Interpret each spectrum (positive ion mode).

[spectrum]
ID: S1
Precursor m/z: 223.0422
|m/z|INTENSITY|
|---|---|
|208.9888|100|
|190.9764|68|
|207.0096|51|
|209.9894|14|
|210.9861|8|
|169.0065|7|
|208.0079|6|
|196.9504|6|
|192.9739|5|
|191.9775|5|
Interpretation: Reads as inorganic or metal-containing ion. This scan alone may not settle the call. Estimated probability 0.62. RT 4.0 min.

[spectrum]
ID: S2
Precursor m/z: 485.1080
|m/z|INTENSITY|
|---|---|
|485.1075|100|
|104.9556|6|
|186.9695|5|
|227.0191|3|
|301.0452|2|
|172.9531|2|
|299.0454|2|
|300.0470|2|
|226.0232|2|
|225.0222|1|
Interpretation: Reads as metal adduct ion. Estimated probability 0.58. RT 5.7 min.

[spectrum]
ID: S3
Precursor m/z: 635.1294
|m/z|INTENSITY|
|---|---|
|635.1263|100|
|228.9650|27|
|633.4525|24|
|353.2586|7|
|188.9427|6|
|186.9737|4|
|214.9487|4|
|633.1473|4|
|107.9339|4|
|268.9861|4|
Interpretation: Reads as inorganic or metal-containing ion. This scan alone may not settle the call. Estimated probability 0.78. RT 6.0 min.

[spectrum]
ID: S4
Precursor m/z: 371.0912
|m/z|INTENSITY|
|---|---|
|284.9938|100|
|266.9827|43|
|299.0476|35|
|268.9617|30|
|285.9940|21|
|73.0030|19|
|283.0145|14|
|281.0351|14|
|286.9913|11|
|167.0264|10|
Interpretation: Probably not a sample metabolite as such: iron adduct ion, FeC14H23N2O6+. This scan alone may not settle the call. Estimated probability 0.73. RT 6.2 min.

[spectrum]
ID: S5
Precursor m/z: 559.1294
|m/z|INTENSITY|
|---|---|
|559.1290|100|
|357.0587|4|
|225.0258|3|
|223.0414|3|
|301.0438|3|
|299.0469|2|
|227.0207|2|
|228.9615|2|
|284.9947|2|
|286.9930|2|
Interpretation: Tentative formulas, best first: C17H28N4O15P+ (score 0.09, explains 96%). RT 6.2 min.

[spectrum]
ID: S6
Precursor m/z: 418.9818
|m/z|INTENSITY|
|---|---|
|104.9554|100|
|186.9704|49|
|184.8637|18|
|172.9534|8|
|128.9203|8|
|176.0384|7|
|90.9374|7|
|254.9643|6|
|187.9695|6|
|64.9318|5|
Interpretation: Reads as inorganic or metal-containing ion. Estimated probability 0.80. RT 6.3 min.

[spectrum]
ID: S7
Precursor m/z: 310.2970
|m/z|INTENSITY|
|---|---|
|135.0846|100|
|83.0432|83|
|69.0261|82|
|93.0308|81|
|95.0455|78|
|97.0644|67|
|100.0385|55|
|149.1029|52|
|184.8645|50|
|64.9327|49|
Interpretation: No confident match or formula. RT 6.3 min.

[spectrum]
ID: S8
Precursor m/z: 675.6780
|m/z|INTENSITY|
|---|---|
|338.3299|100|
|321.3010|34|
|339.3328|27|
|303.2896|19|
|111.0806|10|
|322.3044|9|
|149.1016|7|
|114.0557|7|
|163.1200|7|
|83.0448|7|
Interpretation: Tentative formulas, best first: C44H87N2O2+ (score 0.20, explains 33%). RT 6.8 min.

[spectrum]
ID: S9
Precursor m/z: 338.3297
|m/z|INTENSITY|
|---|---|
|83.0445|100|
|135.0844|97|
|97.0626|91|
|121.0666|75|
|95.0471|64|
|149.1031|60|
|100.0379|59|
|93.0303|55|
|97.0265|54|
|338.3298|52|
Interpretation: No confident match or formula. RT 6.8 min.

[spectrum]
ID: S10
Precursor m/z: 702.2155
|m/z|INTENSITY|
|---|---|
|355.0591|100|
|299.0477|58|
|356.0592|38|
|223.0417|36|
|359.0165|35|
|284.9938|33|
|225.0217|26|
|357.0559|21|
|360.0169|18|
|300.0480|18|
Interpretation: Tentative formulas, best first: C32H36N3O15+ (score 0.10, explains 97%). RT 6.9 min.

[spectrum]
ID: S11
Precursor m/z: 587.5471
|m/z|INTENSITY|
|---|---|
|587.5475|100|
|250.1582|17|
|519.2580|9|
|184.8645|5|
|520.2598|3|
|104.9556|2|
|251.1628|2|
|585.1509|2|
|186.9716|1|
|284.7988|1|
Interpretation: Reads as inorganic or metal-containing ion. This scan alone may not settle the call. Estimated probability 0.78. RT 7.0 min.

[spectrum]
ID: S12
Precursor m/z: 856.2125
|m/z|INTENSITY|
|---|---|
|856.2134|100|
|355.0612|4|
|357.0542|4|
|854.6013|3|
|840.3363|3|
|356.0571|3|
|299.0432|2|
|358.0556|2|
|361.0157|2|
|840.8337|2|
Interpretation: Best ion formula, uncertain: C42H40NaO18+. What was isolated is the M+1 isotope of that ion. RT 7.5 min.

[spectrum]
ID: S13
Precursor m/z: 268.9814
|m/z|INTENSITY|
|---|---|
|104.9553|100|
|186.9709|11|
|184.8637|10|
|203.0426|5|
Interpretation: Reads as inorganic or metal-containing ion. Estimated probability 0.80. RT 7.5 min.

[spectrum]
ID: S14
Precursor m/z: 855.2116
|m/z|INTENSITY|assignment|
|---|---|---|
|855.2114|100|precursor|
|355.0580|8|C20H12NaO5+|
|357.0587|6||
|356.0598|5||
|299.0478|5||
|284.9935|3|C3H9O15+|
|359.0176|3||
|361.0162|3|C14H10NaO10+|
|372.0905|2||
|358.0573|2||
Interpretation: Best ion formula, uncertain: C42H40NaO18+. This scan alone may not settle the call. Estimated probability 0.86. RT 7.5 min.

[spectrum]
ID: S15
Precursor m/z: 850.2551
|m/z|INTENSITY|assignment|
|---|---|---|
|355.0578|100||
|685.4353|34||
|356.0587|33||
|371.0901|30|C23H15O5+|
|359.0164|30||
|299.0466|27||
|284.9933|25|C3H9O15+|
|357.0560|22||
|429.0815|20|C21H17O10+|
|223.0432|19||
Interpretation: Best ion formula, uncertain: C42H44NO18+. Another ion of the same compound would help confirm this. Estimated probability 0.76. RT 7.6 min.

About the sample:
Acquired on: impact HD
Study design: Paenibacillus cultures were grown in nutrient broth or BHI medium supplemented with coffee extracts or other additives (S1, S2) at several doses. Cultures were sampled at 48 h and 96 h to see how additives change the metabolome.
Run type: blank
Study: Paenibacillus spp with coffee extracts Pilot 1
